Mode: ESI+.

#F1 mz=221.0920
130.061 7
132.046 6
145.048 21
148.069 5
157.074 11 C10H9N2+ loss of CH2O2 + H2O
158.057 29
175.085 100 C10H11N2O+ loss of CH2O2
186.048 4
195.016 5
203.081 39 C11H11N2O2+ loss of H2O
204.084 14
204.139 4
205.054 16
221.094 21
Annotation: Ion C11H13N2O3+, likely [M+H]+ of C11H12N2O3; structure open. This scan alone may not settle the call. Estimated probability 0.90. It comes off at 27 s.
Candidates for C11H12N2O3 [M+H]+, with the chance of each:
  Oxindolylalanine, NC(CC1C(=O)Nc2ccccc21)C(=O)O: 34%
  2-amino-3-(3-hydroxyindol-3-yl)propanoic acid, NC(CC1(O)C=Nc2ccccc21)C(=O)O: 5%
  O=CC1CC2(O)c3ccccc3NC2(O)N1: 3%
  not listed: 58%

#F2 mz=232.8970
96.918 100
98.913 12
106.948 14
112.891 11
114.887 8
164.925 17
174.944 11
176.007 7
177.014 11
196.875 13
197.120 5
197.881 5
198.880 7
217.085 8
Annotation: Likely inorganic or metal-containing ion. Estimated probability 0.80. It comes off at 14 s.

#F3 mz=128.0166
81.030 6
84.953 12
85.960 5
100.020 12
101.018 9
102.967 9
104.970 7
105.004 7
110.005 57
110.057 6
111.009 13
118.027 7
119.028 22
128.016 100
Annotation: Composition C5H6NOS+; not identified further. This scan alone may not settle the call. It comes off at 12 s.

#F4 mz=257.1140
125.067 15
126.069 4
133.085 2 C6H13O3+
139.039 2 C7H7O3+
146.031 2
167.080 4 C8H11N2O2+ loss of C3H6O3
172.890 3
192.893 2
196.037 3
212.137 3
214.112 3
240.086 23 C11H14NO5+ loss of NH3
255.052 3
257.114 100 C11H17N2O5+ precursor
Annotation: [M+H]+ of C11H16N2O5; best candidate, uncertain: 1-(beta-Ribofuranosyl)-1,4-dihydronicotinamide, NC(=O)C1=CN(C2OC(CO)C(O)C2O)C=CC1. Estimated probability 0.68. It comes off at 29 s.
Candidates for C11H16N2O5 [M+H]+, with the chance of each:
  1-(beta-Ribofuranosyl)-1,4-dihydronicotinamide, NC(=O)C1=CN(C2OC(CO)C(O)C2O)C=CC1: 68%
  not listed: 32%

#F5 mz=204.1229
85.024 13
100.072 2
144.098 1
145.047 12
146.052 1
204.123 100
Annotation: Composition C9H18NO4+; not identified further. It comes off at 18 s.

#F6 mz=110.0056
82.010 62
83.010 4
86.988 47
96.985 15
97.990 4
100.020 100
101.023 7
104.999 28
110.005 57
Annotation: Composition C5H4NS+; not identified further. Another ion of the same compound would help confirm this. Some main peaks are unassigned, so the spectrum may be mixed. It comes off at 12 s.

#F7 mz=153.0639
95.043 1
110.969 1
131.999 1
136.037 44 C5H7NNaO2+ loss of NH3
137.037 2
153.064 100 C5H10N2NaO2+ precursor
Annotation: Tentative composition C5H10N2NaO2+. This scan alone may not settle the call. Estimated probability 0.77. It comes off at 26 s.

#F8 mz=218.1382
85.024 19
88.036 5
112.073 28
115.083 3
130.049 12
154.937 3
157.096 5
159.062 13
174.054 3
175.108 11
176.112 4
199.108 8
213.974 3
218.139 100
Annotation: Tentative composition C10H20NO4+. It comes off at 28 s.

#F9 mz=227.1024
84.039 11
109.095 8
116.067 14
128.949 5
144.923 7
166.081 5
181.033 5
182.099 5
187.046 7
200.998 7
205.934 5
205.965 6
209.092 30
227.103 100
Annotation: Composition C10H15N2O4+; not identified further. This scan alone may not settle the call. It comes off at 50 s.

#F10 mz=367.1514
188.072 9 C11H10NO2+
202.086 10 C12H12NO2+
229.099 10
230.083 37
247.111 29
248.111 10 C10H18NO6+
271.108 10 C15H15N2O3+ loss of C2H8O4
296.094 8
314.101 9 C17H16NO5+ loss of 2 H2O + NH3
331.130 13 C17H19N2O5+ loss of 2 H2O
332.114 16 C17H18NO6+ loss of H2O + NH3
350.128 16
365.138 8
367.150 100 C17H23N2O7+ precursor
Annotation: [M+H]+ of C17H22N2O7; a weak lead is Tryptophan 2-C-mannoside, NC(Cc1c(C2OC(CO)C(O)C(O)C2O)[nH]c2ccccc12)C(=O)O or something close to it. Estimated probability 0.67. It comes off at 37 s.
Candidates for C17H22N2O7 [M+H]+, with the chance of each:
  Tryptophan 2-C-mannoside, NC(Cc1c(C2OC(CO)C(O)C(O)C2O)[nH]c2ccccc12)C(=O)O: 41%
  O=C(O)C1Cc2c([nH]c3ccccc23)C(C(O)C(O)C(O)C(O)CO)N1: 9%
  not listed: 50%

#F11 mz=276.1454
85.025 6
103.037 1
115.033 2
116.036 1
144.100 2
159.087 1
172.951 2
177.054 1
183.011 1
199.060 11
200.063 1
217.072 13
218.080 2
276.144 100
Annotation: Tentative composition C12H22NO6+. It comes off at 27 s.

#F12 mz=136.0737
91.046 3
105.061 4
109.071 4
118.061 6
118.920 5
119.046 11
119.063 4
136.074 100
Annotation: Tentative composition C6H11NNaO+. This scan alone may not settle the call. It comes off at 22 s.

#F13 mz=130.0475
83.043 3
84.040 53 C2H7NNaO+ loss of CH2O2
85.043 5
101.077 3
103.058 3
112.096 2
130.047 100 C3H9NNaO3+ precursor
Annotation: Composition C3H9NNaO3+; not identified further. This scan alone may not settle the call. Estimated probability 0.94. It comes off at 21 s.

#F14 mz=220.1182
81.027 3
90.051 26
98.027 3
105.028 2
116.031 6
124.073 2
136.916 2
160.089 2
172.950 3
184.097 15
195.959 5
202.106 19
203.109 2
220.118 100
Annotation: Composition C9H18NO5+; not identified further. This scan alone may not settle the call. It comes off at 52 s.

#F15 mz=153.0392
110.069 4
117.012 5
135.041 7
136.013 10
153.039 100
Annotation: Tentative composition C4H9O6+. Another ion of the same compound would help confirm this. It comes off at 22 s.

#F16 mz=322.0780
84.041 17
130.047 20
145.049 49 C6H9O4+
156.029 12 C6H6NO4+
174.041 26
176.035 16 C9H6NO3+
194.046 40
212.055 88 C9H10NO5+
222.040 33 C10H8NO5+
240.052 54 C10H10NO6+ loss of CH6O4
258.063 100
276.071 45 C10H14NO8+ loss of CH2O2
286.059 19
304.067 29 C11H14NO9+ loss of H2O
Annotation: Ion C11H16NO10+, likely [M+H]+ of C11H15NO10; structure open. Likely class: Carboxylic acids and derivatives. This scan alone may not settle the call. Estimated probability 0.83. It comes off at 22 s.
Candidates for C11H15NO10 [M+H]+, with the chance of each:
  O=C(O)CCC(NC(=O)CC(O)(CC(=O)O)C(=O)O)C(=O)O: 30%
  O=C(O)CCC(NC(=O)C(O)(CC(=O)O)CC(=O)O)C(=O)O: 9%
  NC(CCC(=O)O)C(=O)OC(CC(=O)O)(CC(=O)O)C(=O)O: 5%
  not listed: 56%

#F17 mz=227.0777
116.068 4
124.050 3
142.082 6
145.929 3
157.071 14 C5H9N4O2+ loss of C3H2O2
167.057 9 C6H7N4O2+ loss of C2H4O2
169.060 3
181.072 32 C7H9N4O2+ loss of CH2O2
185.067 100 C6H9N4O3+ loss of C2H2O
186.078 3
199.086 8
209.068 17 C8H9N4O3+ loss of H2O
212.058 2
227.077 34 C8H11N4O4+ precursor
Annotation: Likely 5-Acetylamino-6-formylamino-3-methyluracil, CC(=O)Nc1c(NC=O)[nH]c(=O)n(C)c1=O (C8H10N4O4, [M+H]+). Estimated probability 0.78. It comes off at 24 s.
Candidates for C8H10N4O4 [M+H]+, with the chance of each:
  5-Acetylamino-6-formylamino-3-methyluracil, CC(=O)Nc1c(NC=O)[nH]c(=O)n(C)c1=O: 78%
  not listed: 22%

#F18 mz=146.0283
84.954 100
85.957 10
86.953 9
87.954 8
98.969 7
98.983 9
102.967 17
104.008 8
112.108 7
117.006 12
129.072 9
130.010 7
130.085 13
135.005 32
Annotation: Tentative composition C5H8NO2S+. Another ion of the same compound would help confirm this. Some main peaks are unassigned, so the spectrum may be mixed. It comes off at 12 s.

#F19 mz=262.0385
119.045 3
134.045 2
136.074 33 C8H10NO+ tyrosine immonium
137.077 3
147.040 4
165.055 9 C9H9O3+ loss of H3NO3S
182.079 3
202.995 2
215.138 3
216.033 100 C8H10NO4S+ loss of CH2O2
217.035 10
218.045 2
245.010 6 C9H9O6S+ loss of NH3
262.037 26 C9H12NO6S+ precursor
Annotation: Likely tyrosine O-sulfate, NC(Cc1ccc(OS(=O)(=O)O)cc1)C(=O)O (C9H11NO6S, [M+H]+). Likely class: Carboxylic acids and derivatives. Estimated probability 0.73. It comes off at 22 s.
Candidates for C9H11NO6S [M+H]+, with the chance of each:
  tyrosine O-sulfate, NC(Cc1ccc(OS(=O)(=O)O)cc1)C(=O)O: 73%
  not listed: 27%

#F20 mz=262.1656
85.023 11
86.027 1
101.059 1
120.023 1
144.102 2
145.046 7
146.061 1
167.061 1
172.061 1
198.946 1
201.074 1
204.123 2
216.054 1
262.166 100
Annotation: Ion C12H24NO5+, likely [M+H]+ of C12H23NO5; structure open. It comes off at 30 s.

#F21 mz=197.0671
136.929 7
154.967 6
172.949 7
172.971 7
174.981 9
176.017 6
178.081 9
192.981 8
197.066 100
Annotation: Composition C7H9N4O3+; not identified further. This scan alone may not settle the call. It comes off at 54 s.

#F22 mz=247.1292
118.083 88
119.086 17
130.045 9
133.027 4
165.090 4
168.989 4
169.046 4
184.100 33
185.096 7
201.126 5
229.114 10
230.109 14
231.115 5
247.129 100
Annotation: Composition C10H19N2O5+; not identified further. This scan alone may not settle the call. It comes off at 35 s.

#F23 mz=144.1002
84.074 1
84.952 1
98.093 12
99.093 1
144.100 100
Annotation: Tentative composition C7H14NO2+. May be an in-source fragment. It comes off at 17 s.

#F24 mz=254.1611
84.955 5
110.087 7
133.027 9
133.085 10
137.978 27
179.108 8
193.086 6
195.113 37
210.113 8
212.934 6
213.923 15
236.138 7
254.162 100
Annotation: Composition C11H20N5O2+; not identified further. This scan alone may not settle the call. It comes off at 33 s.

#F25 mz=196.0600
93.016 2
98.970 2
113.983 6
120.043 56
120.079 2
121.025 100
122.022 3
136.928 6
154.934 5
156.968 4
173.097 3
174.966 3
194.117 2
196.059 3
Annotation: Composition C9H10NO4+; not identified further. This scan alone may not settle the call. Some main peaks are unassigned, so the spectrum may be mixed. It comes off at 56 s.

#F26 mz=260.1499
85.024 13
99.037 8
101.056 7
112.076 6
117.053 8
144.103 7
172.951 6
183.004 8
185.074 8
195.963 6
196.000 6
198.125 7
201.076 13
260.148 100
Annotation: Tentative composition C12H22NO5+. This scan alone may not settle the call. It comes off at 29 s.

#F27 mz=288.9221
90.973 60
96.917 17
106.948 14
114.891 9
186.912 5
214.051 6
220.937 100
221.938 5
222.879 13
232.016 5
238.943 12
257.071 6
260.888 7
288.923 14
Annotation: Likely inorganic or metal-containing ion. This scan alone may not settle the call. Estimated probability 0.78. It comes off at 13 s.

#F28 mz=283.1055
151.060 100 C6H7N4O+
152.059 12
170.934 6
184.093 5
187.916 6
209.191 4
234.072 4
267.026 4
268.046 5
283.104 5 C11H15N4O5+ precursor
Annotation: Composition C11H15N4O5+; not identified further. This scan alone may not settle the call. Estimated probability 0.91. It comes off at 40 s.

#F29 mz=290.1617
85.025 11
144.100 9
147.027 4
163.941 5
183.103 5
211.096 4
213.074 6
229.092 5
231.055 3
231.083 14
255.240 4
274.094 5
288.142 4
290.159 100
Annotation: Composition C13H24NO6+; not identified further. This scan alone may not settle the call. It comes off at 54 s.

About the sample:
Source: Homo sapiens
Instrument: maXis
Study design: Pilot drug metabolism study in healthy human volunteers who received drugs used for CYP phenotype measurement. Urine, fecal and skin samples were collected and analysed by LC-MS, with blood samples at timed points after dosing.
Clinical group: healthy
Material: urine
Title: DrugMetabolism
